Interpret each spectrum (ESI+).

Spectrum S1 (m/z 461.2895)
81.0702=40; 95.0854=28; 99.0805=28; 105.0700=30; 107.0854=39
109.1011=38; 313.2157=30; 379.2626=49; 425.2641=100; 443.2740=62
Small ions: 109.1011 C8H13+, 107.0854 C8H11+, 105.0700 C8H9+, 99.0805 C6H11O+, 95.0854 C7H11+, 81.0702 C6H9+. No confident formula. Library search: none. It comes off at 3.7 min.

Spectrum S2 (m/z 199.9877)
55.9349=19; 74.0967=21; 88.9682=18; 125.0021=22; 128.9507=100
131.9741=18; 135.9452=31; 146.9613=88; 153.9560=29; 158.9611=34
Likely inorganic or metal-containing ion. It comes off at 3.7 min.

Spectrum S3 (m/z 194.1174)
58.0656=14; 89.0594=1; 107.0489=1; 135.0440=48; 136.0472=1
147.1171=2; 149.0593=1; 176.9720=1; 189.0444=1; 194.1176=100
[M]+ of C11H16NO2; best candidate, uncertain: (4-carboxyphenyl)methyl-trimethylazanium, C[N+](C)(C)Cc1ccc(C(=O)O)cc1. It comes off at 3.7 min.
Peak assignments: 58.0656 = C3H8N+; 135.0440 = C8H7O2+ (C3H9N lost); 194.1176 = C11H16NO2+ (precursor)
Chance of each structure for C11H16NO2 [M]+: (4-carboxyphenyl)methyl-trimethylazanium, C[N+](C)(C)Cc1ccc(C(=O)O)cc1: 0.57; (3-carboxyphenyl)methyl-trimethylazanium, C[N+](C)(C)Cc1cccc(C(=O)O)c1: 0.06; something else: 0.37

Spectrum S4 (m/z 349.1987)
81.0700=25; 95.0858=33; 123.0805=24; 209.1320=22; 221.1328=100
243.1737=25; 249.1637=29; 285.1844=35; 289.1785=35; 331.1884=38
Losses from the precursor: H2O to 331.1884, C2H4O2 to 289.1785. Small ions: 123.0805 C8H11O+, 95.0858 C7H11+, 81.0700 C6H9+. No confident formula. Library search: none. It comes off at 3.7 min.

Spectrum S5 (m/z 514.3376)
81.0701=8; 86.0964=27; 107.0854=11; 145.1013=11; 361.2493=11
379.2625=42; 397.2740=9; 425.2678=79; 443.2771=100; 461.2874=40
Ion formula C27H48NO8+; adduct and structure open. Likely class: Steroids and steroid derivatives. It comes off at 3.7 min.
Peak assignments: 81.0701 = C6H9+; 107.0854 = C8H11+; 145.1013 = C11H13+; 379.2625 = C26H35O2+; 397.2740 = C26H37O3+; 425.2678 = C27H37O4+ (H11NO4 lost)

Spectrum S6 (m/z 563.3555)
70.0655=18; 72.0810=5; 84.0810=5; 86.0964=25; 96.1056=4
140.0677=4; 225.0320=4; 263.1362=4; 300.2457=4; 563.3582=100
Small ions: 86.0964 C5H12N+, 84.0810 C5H10N+, 72.0810 C4H10N+, 70.0655 C4H8N+. No confident formula. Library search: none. It comes off at 3.5 min.

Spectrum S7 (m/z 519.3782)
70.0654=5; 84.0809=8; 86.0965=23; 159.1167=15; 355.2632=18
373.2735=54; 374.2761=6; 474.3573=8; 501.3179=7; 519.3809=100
Tentative composition C30H51N2O5+. It comes off at 3.7 min.
Peak assignments: 70.0654 = C4H8N+; 84.0809 = C5H10N+; 86.0965 = C5H12N+; 159.1167 = C12H15+; 355.2632 = C24H35O2+; 373.2735 = C24H37O3+; 474.3573 = C29H48NO4+ (CH3NO lost); 519.3809 = C30H51N2O5+ (precursor)

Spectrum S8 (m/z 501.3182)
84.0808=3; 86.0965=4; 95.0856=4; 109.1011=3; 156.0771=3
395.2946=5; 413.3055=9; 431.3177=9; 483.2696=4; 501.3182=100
Small ions: 109.1011 C8H13+, 95.0856 C7H11+, 86.0965 C5H12N+, 84.0808 C5H10N+. No confident formula. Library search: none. It comes off at 3.7 min.

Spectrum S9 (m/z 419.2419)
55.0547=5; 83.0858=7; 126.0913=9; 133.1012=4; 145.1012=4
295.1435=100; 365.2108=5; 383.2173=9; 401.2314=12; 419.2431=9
Ion formula C24H35O6+; adduct and structure open. This scan alone may not settle the call. Much of the strong signal is not assigned to this ion. It comes off at 3.8 min.

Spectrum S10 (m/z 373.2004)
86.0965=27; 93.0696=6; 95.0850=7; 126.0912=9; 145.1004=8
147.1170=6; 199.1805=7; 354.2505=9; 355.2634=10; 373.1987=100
Small ions: 147.1170 C11H15+, 126.0912 C7H12NO+, 95.0850 C7H11+, 93.0696 C7H9+, 86.0965 C5H12N+. No confident formula. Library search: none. It comes off at 3.8 min.

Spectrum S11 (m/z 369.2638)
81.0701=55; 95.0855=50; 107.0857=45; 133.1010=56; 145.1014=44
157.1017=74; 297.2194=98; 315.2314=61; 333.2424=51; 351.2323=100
Losses from the precursor: 2 H2O to 333.2424, 3 H2O to 315.2314. Small ions: 157.1017 C12H13+, 145.1014 C11H13+, 133.1010 C10H13+, 107.0857 C8H11+, 95.0855 C7H11+, 81.0701 C6H9+. No confident formula. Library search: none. It comes off at 3.7 min.

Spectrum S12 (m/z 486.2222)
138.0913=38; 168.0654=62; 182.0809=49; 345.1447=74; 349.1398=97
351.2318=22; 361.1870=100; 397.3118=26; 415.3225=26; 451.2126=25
Small ions: 168.0654 C8H10NO3+, 138.0913 C8H12NO+. No confident formula. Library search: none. It comes off at 3.6 min.

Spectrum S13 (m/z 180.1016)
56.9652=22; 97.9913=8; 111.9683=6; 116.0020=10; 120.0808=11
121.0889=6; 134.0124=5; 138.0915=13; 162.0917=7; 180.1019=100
Ion formula C10H14NO2+; adduct and structure open. May be an in-source fragment. It comes off at 3.6 min.

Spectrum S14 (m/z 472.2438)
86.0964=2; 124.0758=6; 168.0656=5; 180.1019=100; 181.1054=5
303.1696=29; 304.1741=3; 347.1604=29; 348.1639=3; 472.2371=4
Tentative composition C25H34N3O6+. This ion alone may not settle the call. It comes off at 3.8 min.
Peak assignments: 124.0758 = C7H10NO+; 168.0656 = C8H10NO3+; 180.1019 = C10H14NO2+; 303.1696 = C17H23N2O3+; 347.1604 = C18H23N2O5+

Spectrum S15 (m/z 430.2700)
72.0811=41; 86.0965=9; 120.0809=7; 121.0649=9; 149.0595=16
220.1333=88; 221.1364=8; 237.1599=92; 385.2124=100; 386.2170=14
Losses from the precursor: C2H7N to 385.2124. Formula candidates: C24H36N3O4+ (92% of fragment height). The first would be C24H35N3O4 as [M+H]+. Assuming C24H36N3O4+: fragments: 385.2124 C22H29N2O4+, 237.1599 C13H21N2O2+, 220.1333 C13H18NO2+, 149.0595 C9H9O2+, 121.0649 C8H9O+, 120.0809 C8H10N+, 86.0965 C5H12N+, 72.0811 C4H10N+. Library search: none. It comes off at 3.5 min.

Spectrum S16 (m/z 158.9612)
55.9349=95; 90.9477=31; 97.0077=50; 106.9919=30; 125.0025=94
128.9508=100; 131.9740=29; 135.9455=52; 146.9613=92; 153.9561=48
Likely inorganic or metal-containing ion. It comes off at 3.6 min.

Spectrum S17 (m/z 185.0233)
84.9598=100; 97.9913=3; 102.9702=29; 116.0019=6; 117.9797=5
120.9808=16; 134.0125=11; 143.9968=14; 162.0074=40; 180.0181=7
Reads as calcium adduct ion (CaC5H9N2O3+). It comes off at 3.6 min.

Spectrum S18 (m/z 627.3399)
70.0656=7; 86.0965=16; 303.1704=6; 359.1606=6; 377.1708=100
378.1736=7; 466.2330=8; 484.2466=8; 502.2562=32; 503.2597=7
C33H47N4O8+; most likely C33H46N4O8 as [M+H]+. No structure assigned. This scan alone may not settle the call. It comes off at 3.8 min.
Peak assignments: 70.0656 = C4H8N+; 86.0965 = C5H12N+; 303.1704 = C17H23N2O3+; 359.1606 = C19H23N2O5+; 377.1708 = C19H25N2O6+; 466.2330 = C26H32N3O5+; 484.2466 = C31H34NO4+

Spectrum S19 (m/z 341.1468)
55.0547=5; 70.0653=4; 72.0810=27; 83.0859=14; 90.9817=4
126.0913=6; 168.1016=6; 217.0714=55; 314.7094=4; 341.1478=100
Tentative composition C17H22N2NaO4+. It comes off at 3.6 min.
Peak assignments: 55.0547 = C4H7+; 70.0653 = C4H8N+; 72.0810 = C4H10N+; 83.0859 = C6H11+; 126.0913 = C7H12NO+; 168.1016 = C9H14NO2+; 217.0714 = C10H12NNaO3+•; 341.1478 = C17H22N2NaO4+ (precursor)
Chance of each structure for C17H22N2O4 [M+Na]+: CCN(CCO)C(=O)C=C(C)C(=O)Nc1ccc(C(C)=O)cc1: 0.07; CCOC(=O)c1ccc(NC(=O)CN=CC=C(C)C)c(OC)c1: 0.04; something else: 0.89

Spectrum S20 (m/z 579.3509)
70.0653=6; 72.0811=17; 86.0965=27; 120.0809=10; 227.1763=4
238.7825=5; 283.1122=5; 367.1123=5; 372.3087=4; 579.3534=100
Small ions: 120.0809 C8H10N+, 86.0965 C5H12N+, 72.0811 C4H10N+, 70.0653 C4H8N+. No confident formula. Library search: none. It comes off at 3.6 min.

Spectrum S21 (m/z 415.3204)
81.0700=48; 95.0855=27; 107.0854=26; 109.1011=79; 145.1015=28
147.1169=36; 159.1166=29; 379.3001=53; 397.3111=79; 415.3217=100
Losses from the precursor: H2O to 397.3111, 2 H2O to 379.3001. Small ions: 159.1166 C12H15+, 147.1169 C11H15+, 145.1015 C11H13+, 109.1011 C8H13+, 107.0854 C8H11+, 95.0855 C7H11+, 81.0700 C6H9+. No confident formula. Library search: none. It comes off at 3.6 min.

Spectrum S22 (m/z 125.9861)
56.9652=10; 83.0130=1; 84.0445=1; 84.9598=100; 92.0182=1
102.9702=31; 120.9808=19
Reads as calcium adduct ion (CaC3H4NO2+). It comes off at 3.8 min.

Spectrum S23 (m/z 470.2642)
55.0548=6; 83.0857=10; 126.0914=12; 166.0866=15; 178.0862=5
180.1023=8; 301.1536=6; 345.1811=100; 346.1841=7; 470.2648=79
Tentative composition C26H36N3O5+. May be an in-source fragment. It comes off at 3.7 min.
Peak assignments: 55.0548 = C4H7+; 83.0857 = C6H11+; 126.0914 = C7H12NO+; 166.0866 = C9H12NO2+; 178.0862 = C10H12NO2+; 180.1023 = C10H14NO2+; 301.1536 = C17H21N2O3+; 345.1811 = C19H25N2O4+; 470.2648 = C26H36N3O5+ (precursor)

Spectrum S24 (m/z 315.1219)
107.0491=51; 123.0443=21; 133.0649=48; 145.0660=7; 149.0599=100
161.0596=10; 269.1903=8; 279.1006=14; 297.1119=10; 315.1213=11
C18H19O5+; most likely C18H18O5 as [M+H]+. No structure assigned. Likely class: Furanoid lignans. It comes off at 3.5 min.
Peak assignments: 107.0491 = C7H7O+; 123.0443 = C7H7O2+; 133.0649 = C9H9O+; 149.0599 = C9H9O2+; 161.0596 = C10H9O2+; 279.1006 = C18H15O3+ (2 H2O lost); 297.1119 = C18H17O4+ (H2O lost); 315.1213 = C18H19O5+ (precursor)
Chance of each structure for C18H18O5 [M+H]+: 4-Hydroxyenterolactone, O=C1OCC(Cc2cccc(O)c2)C1Cc1ccc(O)c(O)c1: 0.23; 4'-Hydroxyenterolactone, O=C1OCC(Cc2ccc(O)c(O)c2)C1Cc1cccc(O)c1: 0.20; 5-Hydroxyenterolactone, O=C1OCC(Cc2cccc(O)c2)C1Cc1cc(O)cc(O)c1: 0.06; 2'-Hydroxyenterolactone, O=C1OCC(Cc2cccc(O)c2O)C1Cc1cccc(O)c1: 0.05; something else: 0.46

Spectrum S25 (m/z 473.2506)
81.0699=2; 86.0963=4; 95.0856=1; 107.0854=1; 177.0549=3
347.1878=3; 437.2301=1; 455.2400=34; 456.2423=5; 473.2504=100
Losses from the precursor: H2O to 455.2400. Small ions: 86.0963 C5H12N+. Formula candidates: C23H41N2O4S2+ (86% of fragment height); C22H37N2O9+ (76% of fragment height). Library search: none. It comes off at 3.7 min.

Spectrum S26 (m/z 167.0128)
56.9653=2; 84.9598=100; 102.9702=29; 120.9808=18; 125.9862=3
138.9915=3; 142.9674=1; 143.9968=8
Likely inorganic or metal-containing ion. It comes off at 3.7 min.

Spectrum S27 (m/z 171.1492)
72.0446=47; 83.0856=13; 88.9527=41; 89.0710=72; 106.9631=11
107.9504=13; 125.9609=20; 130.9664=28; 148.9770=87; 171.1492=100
Tentative composition C9H19N2O+. It comes off at 3.8 min.

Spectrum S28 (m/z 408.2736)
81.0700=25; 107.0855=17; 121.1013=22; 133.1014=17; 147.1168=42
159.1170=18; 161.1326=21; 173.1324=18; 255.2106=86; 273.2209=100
C23H38NO5+; most likely C23H34O5 as [M+NH4]+. No structure assigned. It comes off at 3.6 min.
Peak assignments: 81.0700 = C6H9+; 107.0855 = C8H11+; 121.1013 = C9H13+; 133.1014 = C10H13+; 147.1168 = C11H15+; 159.1170 = C12H15+; 161.1326 = C12H17+; 173.1324 = C13H17+; 255.2106 = C19H27+; 273.2209 = C19H29O+

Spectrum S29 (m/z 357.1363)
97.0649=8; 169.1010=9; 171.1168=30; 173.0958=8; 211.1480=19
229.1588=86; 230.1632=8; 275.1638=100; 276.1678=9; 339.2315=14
Formula candidates: C17H25O6S+ (85% of fragment height). The first would be C17H24O6S as [M+H]+. Assuming C17H25O6S+: fragments: 275.1638 C17H23O3+, 229.1588 C16H21O+, 211.1480 C16H19+, 173.0958 C12H13O+, 171.1168 C13H15+, 169.1010 C13H13+, 97.0649 C6H9O+. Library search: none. It comes off at 3.6 min.

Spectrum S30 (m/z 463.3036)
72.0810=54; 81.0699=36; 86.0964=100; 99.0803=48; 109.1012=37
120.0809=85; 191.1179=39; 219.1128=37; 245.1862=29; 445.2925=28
Losses from the precursor: H2O to 445.2925. Small ions: 120.0809 C8H10N+, 109.1012 C8H13+, 99.0803 C6H11O+, 86.0964 C5H12N+, 81.0699 C6H9+, 72.0810 C4H10N+. No confident formula. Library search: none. It comes off at 3.6 min.

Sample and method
Source: Rattus norvegicus
Instrument: maXis
Material: feces
Method: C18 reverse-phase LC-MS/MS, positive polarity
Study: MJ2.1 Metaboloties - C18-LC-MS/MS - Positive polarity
